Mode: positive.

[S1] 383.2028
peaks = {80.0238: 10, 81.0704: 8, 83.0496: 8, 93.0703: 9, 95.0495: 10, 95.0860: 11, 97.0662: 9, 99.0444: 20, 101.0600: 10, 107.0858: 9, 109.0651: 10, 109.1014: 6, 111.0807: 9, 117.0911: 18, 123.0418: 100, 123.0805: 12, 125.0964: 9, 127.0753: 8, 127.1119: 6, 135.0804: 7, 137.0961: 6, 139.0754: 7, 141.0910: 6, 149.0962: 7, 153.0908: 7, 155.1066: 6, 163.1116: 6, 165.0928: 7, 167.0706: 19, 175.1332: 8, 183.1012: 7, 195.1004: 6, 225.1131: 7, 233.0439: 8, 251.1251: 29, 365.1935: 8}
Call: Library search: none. Candidate ion formulas, none certain: C16H27N6O5+, score 0.23; C18H32NaO7+, score 0.17. Low-mass fragments fit 167.0706 C9H11O3+, 163.1116 C11H15O+, 155.1066 C9H15O2+, 149.0962 C10H13O+, 141.0910 C8H13O2+, 137.0961 C9H13O+, 127.1119 C8H15O+, 127.0753 C7H11O2+, 117.0911 C6H13O2+, 111.0807 C7H11O+, 109.1014 C8H13+, 109.0651 C7H9O+, 107.0858 C8H11+, 101.0600 C5H9O2+, 99.0444 C5H7O2+, 95.0860 C7H11+, 95.0495 C6H7O+, 93.0703 C7H9+, 83.0496 C5H7O+, 81.0704 C6H9+, 80.0238 C3H2N3+. It comes off at 3.3 min.

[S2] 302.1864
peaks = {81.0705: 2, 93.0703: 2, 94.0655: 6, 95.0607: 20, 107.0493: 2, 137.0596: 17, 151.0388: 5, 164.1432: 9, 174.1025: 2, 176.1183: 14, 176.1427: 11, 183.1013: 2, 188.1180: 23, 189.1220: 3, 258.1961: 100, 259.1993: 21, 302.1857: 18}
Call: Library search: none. Candidate ion formulas, none certain: C17H24N3O2+, score 0.68. If right, neutral C17H23N3O2, [M+H]+. If C17H24N3O2+: peaks explained: 258.1961 C16H24N3+, 188.1180 C11H14N3+, 176.1427 C12H18N+, 176.1183 C10H14N3+, 164.1432 C11H18N+, 137.0596 C8H9O2+, 95.0607 C5H7N2+, 94.0655 C6H8N+. Neutral losses: CO2 to 258.1961. It comes off at 3.3 min.

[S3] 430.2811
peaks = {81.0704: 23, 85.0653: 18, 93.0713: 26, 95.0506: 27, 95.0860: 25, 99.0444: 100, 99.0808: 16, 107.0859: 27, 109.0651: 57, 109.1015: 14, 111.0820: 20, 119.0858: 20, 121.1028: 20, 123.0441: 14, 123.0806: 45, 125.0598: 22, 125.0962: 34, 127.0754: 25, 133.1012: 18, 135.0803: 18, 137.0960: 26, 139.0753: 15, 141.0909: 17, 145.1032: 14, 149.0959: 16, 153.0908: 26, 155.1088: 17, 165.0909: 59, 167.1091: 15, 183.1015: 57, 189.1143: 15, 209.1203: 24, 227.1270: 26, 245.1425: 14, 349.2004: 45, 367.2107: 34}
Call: Ion formula probably C22H40NO7+. A better scan would help confirm this. It comes off at 3.3 min.
Fragment ions: 81.0704 C6H9+; 85.0653 C5H9O+; 95.0860 C7H11+; 99.0444 C5H7O2+; 99.0808 C6H11O+; 107.0859 C8H11+; 109.0651 C7H9O+; 109.1015 C8H13+; 119.0858 C9H11+; 123.0441 C7H7O2+; 125.0598 C7H9O2+; 127.0754 C7H11O2+; 133.1012 C10H13+; 137.0960 C9H13O+; 139.0753 C8H11O2+; 141.0909 C8H13O2+; 149.0959 C10H13O+; 153.0908 C9H13O2+; 165.0909 C10H13O2+; 183.1015 C10H15O3+; 189.1143 C12H15NO+•; 209.1203 C15H15N+•; 227.1270 C12H19O4+; 349.2004 C20H29O5+ (C2H11NO2 lost); 367.2107 C20H31O6+ (C2H9NO lost)

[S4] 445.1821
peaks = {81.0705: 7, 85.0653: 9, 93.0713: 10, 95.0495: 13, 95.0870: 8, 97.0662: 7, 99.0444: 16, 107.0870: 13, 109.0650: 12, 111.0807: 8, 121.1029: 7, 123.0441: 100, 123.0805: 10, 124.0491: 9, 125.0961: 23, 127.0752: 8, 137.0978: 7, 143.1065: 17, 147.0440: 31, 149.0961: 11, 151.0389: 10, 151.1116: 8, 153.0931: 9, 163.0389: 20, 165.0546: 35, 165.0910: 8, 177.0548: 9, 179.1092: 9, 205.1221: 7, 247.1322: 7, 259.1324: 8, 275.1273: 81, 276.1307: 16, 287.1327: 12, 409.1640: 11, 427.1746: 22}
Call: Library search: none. No confident formula. Low-mass fragments fit 151.1116 C10H15O+, 149.0961 C10H13O+, 143.1065 C8H15O2+, 127.0752 C7H11O2+, 123.0441 C7H7O2+, 111.0807 C7H11O+, 109.0650 C7H9O+, 99.0444 C5H7O2+, 95.0495 C6H7O+, 85.0653 C5H9O+, 81.0705 C6H9+. It comes off at 3.4 min.

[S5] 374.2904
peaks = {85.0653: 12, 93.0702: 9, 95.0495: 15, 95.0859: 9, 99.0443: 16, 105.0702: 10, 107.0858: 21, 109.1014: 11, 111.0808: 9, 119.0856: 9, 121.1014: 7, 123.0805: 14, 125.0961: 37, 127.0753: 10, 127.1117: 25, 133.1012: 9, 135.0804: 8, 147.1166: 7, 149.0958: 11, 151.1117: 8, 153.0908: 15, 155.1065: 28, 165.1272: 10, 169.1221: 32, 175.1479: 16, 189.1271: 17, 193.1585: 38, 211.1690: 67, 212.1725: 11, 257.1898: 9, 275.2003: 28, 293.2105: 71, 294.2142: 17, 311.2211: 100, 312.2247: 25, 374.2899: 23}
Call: Ion formula probably C20H40NO5+. The call may need more than this one scan. It comes off at 3.4 min.
Fragment ions: 85.0653 C5H9O+; 93.0702 C7H9+; 95.0495 C6H7O+; 95.0859 C7H11+; 99.0443 C5H7O2+; 105.0702 C8H9+; 107.0858 C8H11+; 109.1014 C8H13+; 111.0808 C7H11O+; 119.0856 C9H11+; 127.0753 C7H11O2+; 127.1117 C8H15O+; 133.1012 C10H13+; 147.1166 C11H15+; 149.0958 C10H13O+; 151.1117 C10H15O+; 153.0908 C9H13O2+; 155.1065 C9H15O2+; 165.1272 C11H17O+; 169.1221 C10H17O2+; 175.1479 C13H19+; 189.1271 C13H17O+; 193.1585 C13H21O+; 211.1690 C13H23O2+; 257.1898 C18H25O+; 275.2003 C18H27O2+ (C2H13NO3 lost); 293.2105 C18H29O3+ (C2H11NO2 lost); 311.2211 C18H31O4+ (C2H9NO lost); 374.2899 C20H40NO5+ (precursor)

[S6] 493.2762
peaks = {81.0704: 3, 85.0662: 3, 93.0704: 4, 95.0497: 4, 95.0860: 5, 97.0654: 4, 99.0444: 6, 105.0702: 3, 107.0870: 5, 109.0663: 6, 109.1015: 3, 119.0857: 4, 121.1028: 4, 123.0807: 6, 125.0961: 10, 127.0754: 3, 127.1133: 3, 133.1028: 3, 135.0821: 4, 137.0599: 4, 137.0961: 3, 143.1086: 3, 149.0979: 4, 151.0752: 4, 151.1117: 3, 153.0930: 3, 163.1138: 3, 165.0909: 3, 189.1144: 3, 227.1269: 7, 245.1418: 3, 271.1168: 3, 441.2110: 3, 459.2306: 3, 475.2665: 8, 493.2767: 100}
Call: Likely formula C25H42O8 ([M+Na]+, ion C25H42NaO8+). A better scan would help confirm this. It comes off at 3.4 min.
Ranked candidates for C25H42O8 [M+Na]+: ciguatoxin IJKLM ring fragment, CC1CC(CO)C(O)OC2CC3OC4C(C)C(C)C5(CCCO5)OC4C(O)C(C)C3OC2C1, p=15%; COC1C(C)OC(C)(CC(C)C=CC=C(C)C2OC(CC(=O)O)CC(O)C2(C)O)C(O)C1C, p=4%; none of these, p=81%
Fragment ions: 81.0704 C6H9+; 93.0704 C7H9+; 95.0497 C6H7O+; 95.0860 C7H11+; 97.0654 C6H9O+; 99.0444 C5H7O2+; 105.0702 C8H9+; 109.1015 C8H13+; 119.0857 C9H11+; 127.0754 C7H11O2+; 137.0599 C8H9O2+; 137.0961 C9H13O+; 151.0752 C9H11O2+; 151.1117 C10H15O+; 165.0909 C10H13O2+; 227.1269 C12H19O4+; 271.1168 C13H19O6+; 475.2665 C25H40NaO7+ (H2O lost); 493.2767 C25H42NaO8+ (precursor)

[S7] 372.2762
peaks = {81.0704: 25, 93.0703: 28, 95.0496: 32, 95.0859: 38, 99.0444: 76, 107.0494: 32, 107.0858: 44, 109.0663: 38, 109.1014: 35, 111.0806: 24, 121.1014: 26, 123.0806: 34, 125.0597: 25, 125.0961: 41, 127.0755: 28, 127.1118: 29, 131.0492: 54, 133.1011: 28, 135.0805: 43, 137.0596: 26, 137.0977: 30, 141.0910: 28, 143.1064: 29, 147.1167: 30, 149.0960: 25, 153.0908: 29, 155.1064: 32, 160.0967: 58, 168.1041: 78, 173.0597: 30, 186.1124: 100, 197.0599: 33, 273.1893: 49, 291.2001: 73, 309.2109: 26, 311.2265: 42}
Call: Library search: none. No confident formula. Low-mass fragments fit 160.0967 C7H14NO3+, 155.1064 C9H15O2+, 149.0960 C10H13O+, 147.1167 C11H15+, 143.1064 C8H15O2+, 141.0910 C8H13O2+, 133.1011 C10H13+, 127.1118 C8H15O+, 127.0755 C7H11O2+, 125.0597 C7H9O2+, 111.0806 C7H11O+, 109.1014 C8H13+, 107.0858 C8H11+, 107.0494 C7H7O+, 99.0444 C5H7O2+, 95.0859 C7H11+, 95.0496 C6H7O+, 93.0703 C7H9+, 81.0704 C6H9+. It comes off at 3.2 min.

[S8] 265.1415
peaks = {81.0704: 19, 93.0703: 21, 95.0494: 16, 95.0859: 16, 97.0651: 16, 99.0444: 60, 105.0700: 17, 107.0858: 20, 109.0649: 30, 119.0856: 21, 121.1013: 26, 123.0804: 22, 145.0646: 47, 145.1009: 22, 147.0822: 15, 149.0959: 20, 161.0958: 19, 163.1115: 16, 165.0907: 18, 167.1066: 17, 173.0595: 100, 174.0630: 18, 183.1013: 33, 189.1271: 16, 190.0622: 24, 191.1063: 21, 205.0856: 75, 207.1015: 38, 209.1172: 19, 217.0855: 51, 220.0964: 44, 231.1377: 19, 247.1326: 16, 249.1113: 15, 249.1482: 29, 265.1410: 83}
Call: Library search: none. No confident formula. Low-mass fragments fit 163.1115 C11H15O+, 149.0959 C10H13O+, 145.1009 C11H13+, 119.0856 C9H11+, 109.0649 C7H9O+, 107.0858 C8H11+, 99.0444 C5H7O2+, 97.0651 C6H9O+, 95.0859 C7H11+, 95.0494 C6H7O+, 93.0703 C7H9+, 81.0704 C6H9+. It comes off at 3.4 min.

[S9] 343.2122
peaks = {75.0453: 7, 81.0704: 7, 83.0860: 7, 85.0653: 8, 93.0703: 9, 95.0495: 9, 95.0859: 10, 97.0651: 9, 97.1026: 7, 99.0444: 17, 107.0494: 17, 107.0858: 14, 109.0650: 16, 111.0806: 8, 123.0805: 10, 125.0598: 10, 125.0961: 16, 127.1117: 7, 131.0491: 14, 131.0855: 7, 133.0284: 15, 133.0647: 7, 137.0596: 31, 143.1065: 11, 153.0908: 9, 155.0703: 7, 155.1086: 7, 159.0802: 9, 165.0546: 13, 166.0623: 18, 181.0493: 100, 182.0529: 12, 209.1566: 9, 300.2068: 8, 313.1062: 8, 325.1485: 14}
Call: Ion formula probably C18H31O6+. Another ion of the same compound would help confirm this. It comes off at 3.3 min.
Fragment ions: 81.0704 C6H9+; 83.0860 C6H11+; 85.0653 C5H9O+; 93.0703 C7H9+; 95.0495 C6H7O+; 95.0859 C7H11+; 97.0651 C6H9O+; 99.0444 C5H7O2+; 107.0494 C7H7O+; 107.0858 C8H11+; 109.0650 C7H9O+; 111.0806 C7H11O+; 125.0598 C7H9O2+; 127.1117 C8H15O+; 131.0491 C9H7O+; 131.0855 C10H11+; 133.0284 C8H5O2+; 133.0647 C9H9O+; 137.0596 C8H9O2+; 143.1065 C8H15O2+; 153.0908 C9H13O2+; 155.0703 C8H11O3+; 159.0802 C11H11O+; 165.0546 C9H9O3+; 166.0623 C9H10O3+•; 181.0493 C9H9O4+

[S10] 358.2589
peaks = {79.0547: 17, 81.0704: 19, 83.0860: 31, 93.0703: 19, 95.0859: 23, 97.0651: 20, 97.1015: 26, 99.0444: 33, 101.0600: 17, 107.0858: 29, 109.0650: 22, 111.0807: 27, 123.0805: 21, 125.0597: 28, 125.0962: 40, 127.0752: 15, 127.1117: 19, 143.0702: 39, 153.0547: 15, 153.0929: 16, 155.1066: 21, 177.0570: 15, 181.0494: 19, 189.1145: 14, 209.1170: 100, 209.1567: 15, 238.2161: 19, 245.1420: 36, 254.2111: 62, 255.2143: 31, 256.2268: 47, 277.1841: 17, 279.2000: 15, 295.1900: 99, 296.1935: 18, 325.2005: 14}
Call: Ion formula probably C19H36NO5+. It comes off at 3.4 min.
Fragment ions: 79.0547 C6H7+; 81.0704 C6H9+; 83.0860 C6H11+; 93.0703 C7H9+; 95.0859 C7H11+; 97.0651 C6H9O+; 97.1015 C7H13+; 99.0444 C5H7O2+; 101.0600 C5H9O2+; 107.0858 C8H11+; 109.0650 C7H9O+; 111.0807 C7H11O+; 125.0597 C7H9O2+; 127.0752 C7H11O2+; 127.1117 C8H15O+; 143.0702 C7H11O3+; 153.0547 C8H9O3+; 155.1066 C9H15O2+; 181.0494 C9H9O4+; 189.1145 C12H15NO+•; 238.2161 C15H28NO+; 254.2111 C15H28NO2+; 256.2268 C15H30NO2+; 295.1900 C17H27O4+ (C2H9NO lost)

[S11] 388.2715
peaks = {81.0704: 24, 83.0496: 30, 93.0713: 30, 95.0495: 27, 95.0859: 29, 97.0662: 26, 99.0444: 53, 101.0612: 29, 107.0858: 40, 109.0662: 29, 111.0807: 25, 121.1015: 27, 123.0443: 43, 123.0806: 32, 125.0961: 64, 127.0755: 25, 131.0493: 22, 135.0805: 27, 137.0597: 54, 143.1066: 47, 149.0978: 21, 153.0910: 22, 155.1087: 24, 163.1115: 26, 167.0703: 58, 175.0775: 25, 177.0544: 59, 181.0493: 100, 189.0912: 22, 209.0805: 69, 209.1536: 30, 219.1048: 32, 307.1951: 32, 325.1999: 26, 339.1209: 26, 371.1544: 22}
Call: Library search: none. No confident formula. Low-mass fragments fit 163.1115 C11H15O+, 143.1066 C8H15O2+, 127.0755 C7H11O2+, 123.0443 C7H7O2+, 111.0807 C7H11O+, 107.0858 C8H11+, 99.0444 C5H7O2+, 95.0859 C7H11+, 95.0495 C6H7O+, 83.0496 C5H7O+, 81.0704 C6H9+. It comes off at 3.4 min.

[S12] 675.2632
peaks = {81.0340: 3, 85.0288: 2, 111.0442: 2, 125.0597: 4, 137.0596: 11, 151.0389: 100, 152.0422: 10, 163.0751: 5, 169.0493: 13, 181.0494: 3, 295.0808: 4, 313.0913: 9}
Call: [M+H]+ of C34H42O14; a weak lead is COc1cc(CC(CO)C(CO)Cc2ccc(OC3OC(COC(=O)c4ccc(O)c(OC)c4)C(O)C(O)C3O)c(OC)c2)ccc1O or something close to it. Class: Lignan glycosides. It comes off at 3.2 min.
Ranked candidates for C34H42O14 [M+H]+: COc1cc(CC(CO)C(CO)Cc2ccc(OC3OC(COC(=O)c4ccc(O)c(OC)c4)C(O)C(O)C3O)c(OC)c2)ccc1O, p=41%; none of these, p=59%
Fragment ions: 137.0596 C8H9O2+; 151.0389 C8H7O3+; 163.0751 C10H11O2+; 169.0493 C8H9O4+; 295.0808 C14H15O7+; 313.0913 C14H17O8+

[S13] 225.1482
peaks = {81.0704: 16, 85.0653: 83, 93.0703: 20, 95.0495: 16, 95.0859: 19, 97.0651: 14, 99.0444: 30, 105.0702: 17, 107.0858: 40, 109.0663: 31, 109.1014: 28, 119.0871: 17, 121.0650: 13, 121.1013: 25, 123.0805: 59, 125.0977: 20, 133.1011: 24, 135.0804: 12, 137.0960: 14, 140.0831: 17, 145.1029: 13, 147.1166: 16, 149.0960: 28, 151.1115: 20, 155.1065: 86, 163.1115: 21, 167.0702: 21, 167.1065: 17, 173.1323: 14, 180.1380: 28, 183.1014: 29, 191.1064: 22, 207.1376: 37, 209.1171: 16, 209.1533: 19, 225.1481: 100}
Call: Likely formula C13H20O3 ([M+H]+, ion C13H21O3+). It comes off at 3.3 min.
Fragment ions: 81.0704 C6H9+; 85.0653 C5H9O+; 93.0703 C7H9+; 95.0495 C6H7O+; 95.0859 C7H11+; 97.0651 C6H9O+; 99.0444 C5H7O2+; 105.0702 C8H9+; 107.0858 C8H11+; 109.1014 C8H13+; 121.0650 C8H9O+; 133.1011 C10H13+ (C3H8O3 lost); 137.0960 C9H13O+ (C4H8O2 lost); 147.1166 C11H15+ (C2H6O3 lost); 149.0960 C10H13O+ (C3H8O2 lost); 151.1115 C10H15O+ (C3H6O2 lost); 155.1065 C9H15O2+ (C4H6O lost); 163.1115 C11H15O+ (C2H6O2 lost); 167.0702 C9H11O3+ (C4H10 lost); 167.1065 C10H15O2+ (C3H6O lost); 183.1014 C10H15O3+ (C3H6 lost); 191.1064 C12H15O2+ (CH6O lost); 207.1376 C13H19O2+ (H2O lost); 209.1171 C12H17O3+ (CH4 lost); 225.1481 C13H21O3+ (precursor)

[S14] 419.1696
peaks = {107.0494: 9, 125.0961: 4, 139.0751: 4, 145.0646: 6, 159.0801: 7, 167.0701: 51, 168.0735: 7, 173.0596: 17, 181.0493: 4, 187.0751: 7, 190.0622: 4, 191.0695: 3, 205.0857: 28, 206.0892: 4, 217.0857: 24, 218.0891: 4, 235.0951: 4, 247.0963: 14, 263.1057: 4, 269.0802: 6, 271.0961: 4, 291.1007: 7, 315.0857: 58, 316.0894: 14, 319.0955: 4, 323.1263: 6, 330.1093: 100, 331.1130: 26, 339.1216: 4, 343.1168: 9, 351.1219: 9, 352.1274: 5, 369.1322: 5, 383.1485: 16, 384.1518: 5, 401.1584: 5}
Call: Likely syringaresinol, COc1cc(C2OCC3C(c4cc(OC)c(O)c(OC)c4)OCC23)cc(OC)c1O or a close isomer (C22H26O8, [M+H]+). It comes off at 3.3 min.
Ranked candidates for C22H26O8 [M+H]+: syringaresinol, COc1cc(C2OCC3C(c4cc(OC)c(O)c(OC)c4)OCC23)cc(OC)c1O, p=33%; none of these, p=67%
Fragment ions: 107.0494 C7H7O+; 145.0646 C10H9O+; 159.0801 C11H11O+; 167.0701 C9H11O3+; 173.0596 C11H9O2+; 181.0493 C9H9O4+; 187.0751 C12H11O2+; 205.0857 C12H13O3+; 217.0857 C13H13O3+; 247.0963 C14H15O4+; 269.0802 C16H13O4+; 291.1007 C19H15O3+; 315.0857 C17H15O6+; 323.1263 C20H19O4+ (C2H8O4 lost); 330.1093 C18H18O6+•; 343.1168 C19H19O6+ (C3H8O2 lost); 351.1219 C21H19O5+ (CH8O3 lost); 369.1322 C21H21O6+ (CH6O2 lost); 383.1485 C22H23O6+ (2 H2O lost); 401.1584 C22H25O7+ (H2O lost)

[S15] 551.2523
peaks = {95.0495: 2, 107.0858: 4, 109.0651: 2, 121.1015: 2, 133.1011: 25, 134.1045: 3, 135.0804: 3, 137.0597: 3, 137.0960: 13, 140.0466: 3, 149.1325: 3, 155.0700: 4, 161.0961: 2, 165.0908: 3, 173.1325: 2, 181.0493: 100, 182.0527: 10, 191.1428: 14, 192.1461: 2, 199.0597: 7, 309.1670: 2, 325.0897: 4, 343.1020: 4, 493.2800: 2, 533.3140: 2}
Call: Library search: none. No confident formula. Low-mass fragments fit 137.0960 C9H13O+, 133.1011 C10H13+. It comes off at 3.3 min.

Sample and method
Source given for the study: drinking fountain
Mass spectrometer: Q Exactive
Preparation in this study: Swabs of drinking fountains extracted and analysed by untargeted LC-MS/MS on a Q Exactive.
Material: drinking fountain swab
Setting: public drinking fountain
Dataset: Wide MS Course Human Habitat Group 5
